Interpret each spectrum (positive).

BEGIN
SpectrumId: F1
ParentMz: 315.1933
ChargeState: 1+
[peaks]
84.0815, 65 C5H10N+ | 86.0972, 24 C5H12N+ | 112.0762, 264 C6H10NO+ | 138.0914, 34 C8H12NO+ | 140.0708, 593 C7H10NO2+ |
142.0867, 31 C7H12NO2+ | 156.1022, 178 C8H14NO2+ | 256.0604, 27 | 269.1877, 47 C14H25N2O3+ (loss of CH2O2) | 271.1655, 466 C13H23N2O4+ (loss of C2H4O) |
297.1862, 34 | 315.1936, 1000 precursor
END
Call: C15H27N2O5+; most likely C15H26N2O5 as [M+H]+. No structure assigned. Confidence 0.75. It comes off at 255 s.

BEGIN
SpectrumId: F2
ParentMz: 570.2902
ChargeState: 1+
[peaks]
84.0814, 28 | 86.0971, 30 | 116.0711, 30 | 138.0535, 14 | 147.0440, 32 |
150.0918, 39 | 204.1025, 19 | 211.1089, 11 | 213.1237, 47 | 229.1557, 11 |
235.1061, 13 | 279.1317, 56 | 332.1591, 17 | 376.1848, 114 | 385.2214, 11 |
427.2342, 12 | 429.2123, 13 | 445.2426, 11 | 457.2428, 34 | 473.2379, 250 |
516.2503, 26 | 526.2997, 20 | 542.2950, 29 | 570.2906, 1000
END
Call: Precursor loses CO to 542.2950. Low-mass fragments fit 150.0918 C9H12NO+, 116.0711 C5H10NO2+, 86.0971 C5H12N+, 84.0814 C5H10N+. Formula: undetermined. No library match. It comes off at 255 s.

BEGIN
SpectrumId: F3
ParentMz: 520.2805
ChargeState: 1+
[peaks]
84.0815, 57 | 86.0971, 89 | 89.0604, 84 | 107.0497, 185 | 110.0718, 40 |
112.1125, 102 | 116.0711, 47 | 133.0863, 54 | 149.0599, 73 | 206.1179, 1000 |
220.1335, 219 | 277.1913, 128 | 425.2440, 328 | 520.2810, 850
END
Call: Low-mass fragments fit 133.0863 C6H13O3+, 112.1125 C7H14N+, 107.0497 C7H7O+, 89.0604 C4H9O2+, 86.0971 C5H12N+, 84.0815 C5H10N+. Candidate ion formulas, none certain: C30H38N3O5+, score 0.21. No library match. It comes off at 256 s.

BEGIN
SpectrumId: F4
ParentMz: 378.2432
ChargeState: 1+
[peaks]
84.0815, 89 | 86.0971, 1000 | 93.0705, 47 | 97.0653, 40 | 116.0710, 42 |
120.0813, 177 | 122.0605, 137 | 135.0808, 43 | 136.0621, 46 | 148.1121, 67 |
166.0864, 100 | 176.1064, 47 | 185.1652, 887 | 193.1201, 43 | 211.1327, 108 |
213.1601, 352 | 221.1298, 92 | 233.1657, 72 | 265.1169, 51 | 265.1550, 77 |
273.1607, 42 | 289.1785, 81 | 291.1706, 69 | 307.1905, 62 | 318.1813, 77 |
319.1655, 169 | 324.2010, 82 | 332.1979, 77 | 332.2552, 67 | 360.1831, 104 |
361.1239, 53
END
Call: Low-mass fragments fit 148.1121 C10H14N+, 122.0605 C7H8NO+, 120.0813 C8H10N+, 86.0971 C5H12N+, 84.0815 C5H10N+. Candidate ion formulas, none certain: C17H36N3O4S+, score 0.10. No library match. It comes off at 256 s.

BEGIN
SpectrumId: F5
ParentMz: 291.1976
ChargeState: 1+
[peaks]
79.0549, 127 C6H7+ | 81.0706, 139 C6H9+ | 84.0815, 64 | 91.0548, 112 C7H7+ | 93.0705, 119 C7H9+ |
95.0498, 57 C6H7O+ | 95.0862, 96 C7H11+ | 98.0606, 331 | 105.0704, 135 C8H9+ | 107.0861, 113 C8H11+ |
109.0653, 212 C7H9O+ | 114.1282, 1000 | 117.0703, 74 C9H9+ | 119.0860, 122 C9H11+ | 121.0652, 68 C8H9O+ |
121.1016, 85 C9H13+ | 126.0553, 214 | 131.0859, 160 C10H11+ | 133.1016, 79 C10H13+ | 135.0807, 313 C9H11O+ |
143.0858, 68 C11H11+ | 145.1014, 150 C11H13+ | 147.0809, 61 C10H11O+ | 147.1171, 162 C11H15+ | 149.0964, 88 C10H13O+ |
157.1012, 69 C12H13+ | 159.1170, 72 C12H15+ | 161.0963, 89 C11H13O+ | 163.1122, 72 C11H15O+ | 166.0865, 571 |
217.1588, 122 C15H21O+ (loss of C3H6O2) | 237.1123, 68 | 245.1292, 90 | 255.1228, 113 | 273.1856, 294 C18H25O2+ (loss of H2O) |
291.1978, 413 precursor
END
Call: Tentative composition C18H27O3+. Confidence 0.79. It comes off at 257 s.

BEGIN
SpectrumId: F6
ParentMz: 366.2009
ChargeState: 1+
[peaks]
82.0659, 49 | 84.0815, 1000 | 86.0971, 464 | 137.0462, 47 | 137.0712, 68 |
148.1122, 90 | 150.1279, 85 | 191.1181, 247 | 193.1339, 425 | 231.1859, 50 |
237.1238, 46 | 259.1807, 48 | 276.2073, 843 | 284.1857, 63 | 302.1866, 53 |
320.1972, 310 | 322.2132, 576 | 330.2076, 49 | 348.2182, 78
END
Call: Low-mass fragments fit 150.1279 C10H16N+, 148.1122 C10H14N+, 137.0712 C7H9N2O+, 86.0971 C5H12N+, 84.0815 C5H10N+. Candidate ion formulas, none certain: C18H28N3O5+, score 0.27. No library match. It comes off at 257 s.

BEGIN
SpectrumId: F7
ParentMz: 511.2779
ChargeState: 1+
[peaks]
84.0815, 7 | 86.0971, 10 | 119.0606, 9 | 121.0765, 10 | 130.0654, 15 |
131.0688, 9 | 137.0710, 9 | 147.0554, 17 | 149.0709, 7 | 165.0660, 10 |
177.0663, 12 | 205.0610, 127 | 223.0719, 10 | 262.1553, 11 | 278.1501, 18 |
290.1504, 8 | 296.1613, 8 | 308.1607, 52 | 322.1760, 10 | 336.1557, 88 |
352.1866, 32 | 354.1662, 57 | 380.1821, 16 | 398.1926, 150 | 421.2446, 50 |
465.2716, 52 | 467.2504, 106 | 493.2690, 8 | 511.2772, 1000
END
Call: Precursor loses CH2O2 to 465.2716. Low-mass fragments fit 130.0654 C9H8N+, 121.0765 C7H9N2+, 119.0606 C7H7N2+, 86.0971 C5H12N+. Candidate ion formulas, none certain: C24H39N4O8+, score 0.26. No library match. It comes off at 259 s.

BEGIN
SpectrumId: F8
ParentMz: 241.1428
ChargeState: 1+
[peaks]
81.0706, 116 C6H9+ | 83.0499, 153 C5H7O+ | 83.0862, 96 C6H11+ | 85.0655, 108 C5H9O+ | 87.0447, 92 C4H7O2+ |
93.0705, 201 C7H9+ | 95.0862, 188 C7H11+ | 97.0654, 68 C6H9O+ | 99.0810, 92 C6H11O+ | 101.0603, 94 C5H9O2+ |
105.0704, 75 C8H9+ | 107.0860, 75 C8H11+ | 109.1017, 53 C8H13+ | 111.0809, 306 C7H11O+ | 115.0395, 73 C5H7O3+ |
115.0759, 70 C6H11O2+ | 119.0860, 37 C9H11+ | 121.0652, 52 C8H9O+ | 121.1015, 81 C9H13+ | 129.0549, 249 C6H9O3+ |
129.0914, 299 C7H13O2+ | 133.1015, 91 C10H13+ | 135.1171, 138 C10H15+ | 137.0963, 29 C9H13O+ | 139.0757, 154 C8H11O2+ |
143.0705, 183 C7H11O3+ (loss of C6H10O) | 149.1327, 84 C11H17+ (loss of C2H4O4) | 151.1120, 62 C10H15O+ (loss of C3H6O3) | 157.0862, 305 C8H13O3+ (loss of C5H8O) | 159.1171, 118 C12H15+ (loss of CH6O4) |
177.1277, 193 C12H17O+ (loss of CH2O2 + H2O) | 185.0813, 38 C9H13O4+ (loss of C4H8) | 195.1380, 275 C12H19O2+ (loss of CH2O2) | 205.1226, 45 C13H17O2+ (loss of 2 H2O) | 223.1319, 105 |
241.1429, 1000 precursor
END
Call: C13H21O4+; most likely C13H20O4 as [M+H]+. No structure assigned. Confidence 0.89. It comes off at 260 s.

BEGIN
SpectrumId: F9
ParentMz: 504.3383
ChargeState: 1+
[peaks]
86.0970, 60 | 87.0447, 198 C4H7O2+ | 89.0604, 1000 C4H9O2+ | 116.0712, 53 | 131.0705, 58 C6H11O3+ |
133.0862, 599 C6H13O3+ | 175.0967, 41 C8H15O4+ | 177.1125, 176 C8H17O4+ | 487.3116, 44 C22H47O11+ (loss of NH3)
END
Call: [M+NH4]+ of C22H46O11; a weak lead is OCCOCCOCCOCCOCCCCOCCOCCOCCOCCOCCO or something close to it. Likely class: Organooxygen compounds. Confidence 0.51. It comes off at 261 s.
Ranked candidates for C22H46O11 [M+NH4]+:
  CC(O)COC(C)COCCOCCOCCOCCOCCOCCOCCOCCO (in silico), p=0.12
  OCCOCCOCCOCCOCCCCOCCOCCOCCOCCOCCO, p=0.04
  CC(CO)OCC(C)OCCOCCOCCOCCOCCOCCOCCOCCO (in silico), p=0.03
  something else, p=0.81

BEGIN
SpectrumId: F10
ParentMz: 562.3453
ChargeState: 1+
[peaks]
87.0448, 298 C4H7O2+ | 89.0604, 1000 C4H9O2+ | 113.0602, 240 C6H9O2+ | 131.0706, 67 C6H11O3+ | 133.0862, 647 C6H13O3+ |
175.0969, 62 C8H15O4+ | 177.1125, 188 C8H17O4+ | 213.1238, 109 | 219.1231, 40 C10H19O5+ | 310.1762, 42 |
407.2300, 85 | 527.3071, 127 C24H47O12+ (loss of H2O + NH3)
END
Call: Tentative composition C24H52NO13+. Confidence 0.66. It comes off at 261 s.
Ranked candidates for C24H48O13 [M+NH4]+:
  O=CCOCCOCCOCCOCCOCCOCCOCCOCCOCCOCCOCCO, p=0.26
  COC(=O)CCOCCOCCOCCOCCOCCOCCOCCOCCOCCOCCO, p=0.04
  something else, p=0.70

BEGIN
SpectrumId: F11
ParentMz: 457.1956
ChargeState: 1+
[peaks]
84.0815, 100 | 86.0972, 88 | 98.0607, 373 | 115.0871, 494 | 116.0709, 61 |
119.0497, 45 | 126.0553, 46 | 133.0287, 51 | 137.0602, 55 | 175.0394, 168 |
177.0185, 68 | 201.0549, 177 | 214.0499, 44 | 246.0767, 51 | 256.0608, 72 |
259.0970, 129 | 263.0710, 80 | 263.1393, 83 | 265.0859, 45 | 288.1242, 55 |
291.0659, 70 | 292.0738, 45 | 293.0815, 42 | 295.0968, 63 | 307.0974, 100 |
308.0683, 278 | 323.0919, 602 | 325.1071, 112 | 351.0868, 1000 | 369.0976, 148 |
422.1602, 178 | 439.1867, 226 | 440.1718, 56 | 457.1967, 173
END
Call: Precursor loses H2O to 439.1867, H2O + NH3 to 422.1602. Low-mass fragments fit 116.0709 C5H10NO2+, 115.0871 C5H11N2O+, 98.0607 C5H8NO+, 86.0972 C5H12N+, 84.0815 C5H10N+. Formula: undetermined. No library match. It comes off at 263 s.

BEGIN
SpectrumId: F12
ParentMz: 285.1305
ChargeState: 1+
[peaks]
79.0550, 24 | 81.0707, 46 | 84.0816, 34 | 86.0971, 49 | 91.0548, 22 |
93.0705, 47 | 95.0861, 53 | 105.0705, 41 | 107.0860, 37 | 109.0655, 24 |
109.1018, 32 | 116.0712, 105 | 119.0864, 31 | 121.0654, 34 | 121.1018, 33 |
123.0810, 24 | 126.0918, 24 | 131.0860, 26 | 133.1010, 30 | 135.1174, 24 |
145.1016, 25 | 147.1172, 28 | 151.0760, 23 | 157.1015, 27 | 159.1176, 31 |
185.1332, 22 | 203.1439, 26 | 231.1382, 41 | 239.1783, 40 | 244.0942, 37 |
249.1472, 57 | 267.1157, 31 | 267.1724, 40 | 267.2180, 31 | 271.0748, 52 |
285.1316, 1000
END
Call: Low-mass fragments fit 159.1176 C12H15+, 157.1015 C12H13+, 147.1172 C11H15+, 145.1016 C11H13+, 135.1174 C10H15+, 133.1010 C10H13+, 131.0860 C10H11+, 123.0810 C8H11O+, 121.1018 C9H13+, 121.0654 C8H9O+, 119.0864 C9H11+, 116.0712 C5H10NO2+, 109.1018 C8H13+, 109.0655 C7H9O+, 107.0860 C8H11+, 105.0705 C8H9+, 95.0861 C7H11+, 93.0705 C7H9+, 91.0548 C7H7+, 84.0816 C5H10N+, 81.0707 C6H9+, 79.0550 C6H7+. Formula: undetermined. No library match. It comes off at 264 s.

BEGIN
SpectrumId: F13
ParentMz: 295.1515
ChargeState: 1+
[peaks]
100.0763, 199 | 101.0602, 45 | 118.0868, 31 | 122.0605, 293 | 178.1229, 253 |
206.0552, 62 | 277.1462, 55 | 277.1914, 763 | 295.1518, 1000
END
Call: Tentative composition C14H24NaO5+. This ion alone may not settle the call. Some main peaks are unassigned, so the spectrum may be mixed. It comes off at 264 s.

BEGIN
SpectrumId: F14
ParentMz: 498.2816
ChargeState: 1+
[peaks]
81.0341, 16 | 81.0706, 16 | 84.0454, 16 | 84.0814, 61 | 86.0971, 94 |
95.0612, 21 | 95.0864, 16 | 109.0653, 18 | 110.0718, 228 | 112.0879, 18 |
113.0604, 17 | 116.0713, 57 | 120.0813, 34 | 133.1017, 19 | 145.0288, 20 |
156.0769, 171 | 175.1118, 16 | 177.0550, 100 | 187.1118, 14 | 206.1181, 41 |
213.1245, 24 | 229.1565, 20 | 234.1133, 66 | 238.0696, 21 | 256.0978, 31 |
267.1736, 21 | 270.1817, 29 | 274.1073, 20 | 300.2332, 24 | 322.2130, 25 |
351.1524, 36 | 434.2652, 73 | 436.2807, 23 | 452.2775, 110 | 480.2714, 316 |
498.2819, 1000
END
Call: Precursor loses H2O to 480.2714, CH2O2 to 452.2775, CH2O2 + H2O to 434.2652. Candidate ion formulas, none certain: C24H40N3O8+, score 0.89. If right, neutral C24H39N3O8, [M+H]+. Assuming C24H40N3O8+: peaks explained: 480.2714 C24H38N3O7+, 452.2775 C23H38N3O6+, 436.2807 C23H38N3O5+, 434.2652 C23H36N3O5+, 322.2130 C17H28N3O3+, 300.2332 C20H30NO+, 270.1817 C13H24N3O3+, 256.0978 C15H14NO3+, 234.1133 C13H16NO3+, 213.1245 C10H17N2O3+, 206.1181 C12H16NO2+, 187.1118 C13H15O+, 177.0550 C10H9O3+, 175.1118 C12H15O+, 156.0769 C6H10N3O2+, 145.0288 C9H5O2+, 133.1017 C10H13+, 120.0813 C8H10N+, 116.0713 C5H10NO2+, 113.0604 C6H9O2+, 112.0879 C5H10N3+, 110.0718 C5H8N3+, 109.0653 C7H9O+, 95.0864 C7H11+, 95.0612 C5H7N2+, 86.0971 C5H12N+, 84.0814 C5H10N+, 84.0454 C4H6NO+, 81.0706 C6H9+, 81.0341 C5H5O+. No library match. It comes off at 264 s.

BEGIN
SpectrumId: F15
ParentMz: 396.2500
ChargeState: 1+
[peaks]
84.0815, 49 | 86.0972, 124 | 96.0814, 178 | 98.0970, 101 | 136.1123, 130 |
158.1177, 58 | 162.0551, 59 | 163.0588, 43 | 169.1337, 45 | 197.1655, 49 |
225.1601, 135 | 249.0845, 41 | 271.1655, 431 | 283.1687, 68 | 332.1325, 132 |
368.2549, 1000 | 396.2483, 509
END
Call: Precursor loses CO to 368.2549. Low-mass fragments fit 136.1123 C9H14N+, 98.0970 C6H12N+, 96.0814 C6H10N+, 86.0972 C5H12N+. Candidate ion formulas, none certain: C20H34N3O5+, score 0.47. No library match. It comes off at 265 s.

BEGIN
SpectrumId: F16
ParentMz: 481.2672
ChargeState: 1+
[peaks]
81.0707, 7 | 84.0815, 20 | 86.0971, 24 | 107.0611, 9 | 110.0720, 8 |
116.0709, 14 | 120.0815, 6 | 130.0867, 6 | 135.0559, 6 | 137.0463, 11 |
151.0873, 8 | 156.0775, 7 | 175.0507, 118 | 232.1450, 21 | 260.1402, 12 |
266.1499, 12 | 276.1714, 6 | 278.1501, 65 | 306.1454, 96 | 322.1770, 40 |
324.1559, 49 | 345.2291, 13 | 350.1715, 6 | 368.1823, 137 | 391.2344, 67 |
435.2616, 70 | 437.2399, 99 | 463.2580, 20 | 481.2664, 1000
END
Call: Precursor loses H2O to 463.2580, CH2O2 to 435.2616. Low-mass fragments fit 151.0873 C8H11N2O+, 116.0709 C5H10NO2+, 107.0611 C6H7N2+, 86.0971 C5H12N+, 84.0815 C5H10N+, 81.0707 C6H9+. Candidate ion formulas, none certain: C23H37N4O7+, score 0.30; C26H38N2NaO5+, score 0.10. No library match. It comes off at 266 s.

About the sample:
Source: Mus musculus
Mass spectrometer: Q Exactive
Study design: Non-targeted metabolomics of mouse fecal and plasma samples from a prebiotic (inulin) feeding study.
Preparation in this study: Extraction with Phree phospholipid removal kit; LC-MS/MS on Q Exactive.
Extract: Phree phospholipid removal kit
Treatment: inulin prebiotic
Material: feces
Data set: Plasma and Fecal Samples
Keywords: metabolomics, plasma
